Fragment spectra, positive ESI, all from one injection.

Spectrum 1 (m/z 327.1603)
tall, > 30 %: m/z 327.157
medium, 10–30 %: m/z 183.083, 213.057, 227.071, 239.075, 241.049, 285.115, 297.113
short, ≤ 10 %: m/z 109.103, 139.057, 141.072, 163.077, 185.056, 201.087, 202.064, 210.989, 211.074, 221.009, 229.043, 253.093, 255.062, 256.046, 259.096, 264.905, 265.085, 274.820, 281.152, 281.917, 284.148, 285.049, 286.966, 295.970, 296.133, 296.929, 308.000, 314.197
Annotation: Neutral losses: C3H6 to 285.115, C5H8 to 259.096. Best ion formula, uncertain: C20H23O4+. Elutes at 3.8 min.

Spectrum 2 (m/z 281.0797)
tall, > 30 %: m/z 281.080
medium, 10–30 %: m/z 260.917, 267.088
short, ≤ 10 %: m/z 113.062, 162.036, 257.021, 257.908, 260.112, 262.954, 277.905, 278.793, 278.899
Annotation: Composition C15H14NaO4+; not identified further. This ion alone may not settle the call. Elutes at 3.8 min.

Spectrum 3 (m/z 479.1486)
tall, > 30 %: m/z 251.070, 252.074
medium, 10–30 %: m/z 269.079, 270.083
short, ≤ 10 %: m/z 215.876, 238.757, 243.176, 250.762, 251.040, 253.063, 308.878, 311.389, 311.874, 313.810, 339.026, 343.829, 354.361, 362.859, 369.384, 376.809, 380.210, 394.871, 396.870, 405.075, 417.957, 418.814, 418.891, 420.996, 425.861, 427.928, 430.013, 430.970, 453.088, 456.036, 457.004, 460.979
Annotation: Peaks explained: 269.079 C16H13O4+, 251.070 C16H11O3+. Best ion formula, uncertain: C30H23O6+. (p = 0.56). Elutes at 3.5 min.

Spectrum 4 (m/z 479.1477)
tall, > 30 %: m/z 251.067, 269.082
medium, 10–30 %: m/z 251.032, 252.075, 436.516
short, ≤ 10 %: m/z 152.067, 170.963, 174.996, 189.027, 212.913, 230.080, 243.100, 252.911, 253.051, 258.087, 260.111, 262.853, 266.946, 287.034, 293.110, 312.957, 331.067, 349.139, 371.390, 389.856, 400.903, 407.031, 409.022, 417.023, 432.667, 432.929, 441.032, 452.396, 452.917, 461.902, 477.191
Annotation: Composition C28H24NaO6+; not identified further. A better scan would help confirm this. (p = 0.91). Elutes at 3.7 min.

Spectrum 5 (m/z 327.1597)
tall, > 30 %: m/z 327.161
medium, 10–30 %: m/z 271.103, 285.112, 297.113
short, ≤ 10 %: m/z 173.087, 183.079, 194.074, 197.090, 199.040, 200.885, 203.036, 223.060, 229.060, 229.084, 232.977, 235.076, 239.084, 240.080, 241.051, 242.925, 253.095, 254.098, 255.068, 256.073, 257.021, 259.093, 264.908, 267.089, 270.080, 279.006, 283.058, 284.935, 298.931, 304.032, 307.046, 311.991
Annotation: Neutral losses: C3H6 to 285.112. Assigned ions: 297.113 C18H17O4+, 285.112 C17H17O4+, 241.051 C14H9O4+, 239.084 C19H11+, 229.084 C14H13O3+, 183.079 C13H11O+. Likely formula C20H22O4 ([M+H]+, ion C20H23O4+). Elutes at 3.8 min.

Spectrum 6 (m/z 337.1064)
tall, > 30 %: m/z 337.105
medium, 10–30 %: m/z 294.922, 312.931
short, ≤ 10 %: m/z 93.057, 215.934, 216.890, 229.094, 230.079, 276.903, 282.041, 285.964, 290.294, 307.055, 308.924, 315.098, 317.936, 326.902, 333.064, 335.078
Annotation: Best ion formula, uncertain: C18H18NaO5+. This ion alone may not settle the call. Elutes at 3.8 min.

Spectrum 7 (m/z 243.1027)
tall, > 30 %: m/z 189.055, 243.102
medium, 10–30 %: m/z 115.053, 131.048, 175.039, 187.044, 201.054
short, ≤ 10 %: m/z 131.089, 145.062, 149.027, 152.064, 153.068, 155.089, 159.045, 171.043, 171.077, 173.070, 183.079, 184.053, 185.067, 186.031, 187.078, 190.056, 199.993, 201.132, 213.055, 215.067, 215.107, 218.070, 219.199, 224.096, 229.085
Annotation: Neutral losses: C3H6 to 201.054, C5H8 to 175.039. Peaks explained: 189.055 C11H9O3+, 131.048 C9H7O+. Likely formula C15H14O3 ([M+H]+, ion C15H15O3+). Likely class: Coumarins and derivatives. (p = 0.77). Elutes at 3.6 min.

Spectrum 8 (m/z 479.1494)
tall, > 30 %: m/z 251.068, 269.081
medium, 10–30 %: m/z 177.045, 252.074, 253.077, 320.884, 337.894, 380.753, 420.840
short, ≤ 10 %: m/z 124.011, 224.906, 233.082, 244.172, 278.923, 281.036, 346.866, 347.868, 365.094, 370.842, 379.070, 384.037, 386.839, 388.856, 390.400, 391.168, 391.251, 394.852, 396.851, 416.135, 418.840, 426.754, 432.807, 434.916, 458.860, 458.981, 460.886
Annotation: Best ion formula, uncertain: C21H28NaO11+. A better scan would help confirm this. Elutes at 3.5 min.

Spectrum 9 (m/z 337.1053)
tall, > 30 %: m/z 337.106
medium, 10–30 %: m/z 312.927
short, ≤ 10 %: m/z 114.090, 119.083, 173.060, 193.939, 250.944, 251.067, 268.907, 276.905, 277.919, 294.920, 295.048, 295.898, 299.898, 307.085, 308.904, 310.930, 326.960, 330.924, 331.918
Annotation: Best ion formula, uncertain: C18H18NaO5+. This ion alone may not settle the call. Elutes at 3.8 min.

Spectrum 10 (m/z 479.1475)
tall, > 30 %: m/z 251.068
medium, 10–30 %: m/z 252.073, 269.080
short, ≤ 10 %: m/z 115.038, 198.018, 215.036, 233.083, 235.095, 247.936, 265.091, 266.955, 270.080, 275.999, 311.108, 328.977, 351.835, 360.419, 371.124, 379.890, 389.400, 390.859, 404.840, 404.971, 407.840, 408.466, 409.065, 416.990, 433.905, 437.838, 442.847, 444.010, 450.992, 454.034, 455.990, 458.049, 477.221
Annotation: Composition C28H24NaO6+; not identified further. A better scan would help confirm this. (p = 0.94). Elutes at 4.0 min.

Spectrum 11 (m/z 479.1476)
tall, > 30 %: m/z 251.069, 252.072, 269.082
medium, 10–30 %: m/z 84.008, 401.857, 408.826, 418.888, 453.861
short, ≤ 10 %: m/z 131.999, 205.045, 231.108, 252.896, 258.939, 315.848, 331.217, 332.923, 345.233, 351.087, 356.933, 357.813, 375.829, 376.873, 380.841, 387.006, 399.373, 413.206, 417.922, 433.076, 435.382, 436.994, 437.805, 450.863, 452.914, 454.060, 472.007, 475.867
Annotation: Best ion formula, uncertain: C21H28NaO11+. A better scan would help confirm this. Elutes at 3.5 min.

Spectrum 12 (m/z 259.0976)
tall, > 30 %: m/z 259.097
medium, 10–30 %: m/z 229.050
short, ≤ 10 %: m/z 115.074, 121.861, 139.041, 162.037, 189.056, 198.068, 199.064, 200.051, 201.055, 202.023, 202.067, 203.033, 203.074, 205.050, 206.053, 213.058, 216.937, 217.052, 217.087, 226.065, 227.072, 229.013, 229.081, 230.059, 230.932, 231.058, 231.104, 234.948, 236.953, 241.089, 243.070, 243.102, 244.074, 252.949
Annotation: Neutral losses: CO to 231.104, CH4O to 227.072, C2H2O to 217.087, C3H6 to 217.052. Composition C15H15O4+; not identified further. A better scan would help confirm this. Elutes at 3.6 min.

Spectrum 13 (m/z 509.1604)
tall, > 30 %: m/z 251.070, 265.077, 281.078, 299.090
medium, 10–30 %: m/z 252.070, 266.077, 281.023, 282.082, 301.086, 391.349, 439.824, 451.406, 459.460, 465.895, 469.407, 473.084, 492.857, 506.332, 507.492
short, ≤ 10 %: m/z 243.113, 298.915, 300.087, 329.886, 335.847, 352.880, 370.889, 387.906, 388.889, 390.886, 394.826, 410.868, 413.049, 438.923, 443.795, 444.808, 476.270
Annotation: Tentative formulas, best first: C19H29N2O14+ (58% of fragment height). Elutes at 3.5 min.

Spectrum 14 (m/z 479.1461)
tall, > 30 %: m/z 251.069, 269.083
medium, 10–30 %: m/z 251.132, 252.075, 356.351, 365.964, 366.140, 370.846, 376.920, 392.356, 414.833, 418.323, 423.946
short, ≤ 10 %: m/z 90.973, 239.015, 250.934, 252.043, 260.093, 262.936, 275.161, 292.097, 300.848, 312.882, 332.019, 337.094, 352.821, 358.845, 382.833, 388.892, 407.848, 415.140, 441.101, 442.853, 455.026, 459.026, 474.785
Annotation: Composition C28H24NaO6+; not identified further. A better scan would help confirm this. Elutes at 4.0 min.

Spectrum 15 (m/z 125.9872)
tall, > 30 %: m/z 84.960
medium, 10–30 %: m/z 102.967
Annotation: Reads as iron adduct ion (FeC3H6N2+). A better scan would help confirm this. (p = 0.84). Elutes at 4.1 min.

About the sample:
Sample origin: Citrus sinensis
MS platform: maXis 4G
Preparation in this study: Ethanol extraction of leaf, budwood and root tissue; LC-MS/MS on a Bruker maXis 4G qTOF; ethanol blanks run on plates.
Extract: ethanol
Disease rating: 1.5
Material: Leaf
Health: Survivor
Genotype: rootstock Sour Orange
Strain: Parson Brown scion
Setting: orchard grove
Data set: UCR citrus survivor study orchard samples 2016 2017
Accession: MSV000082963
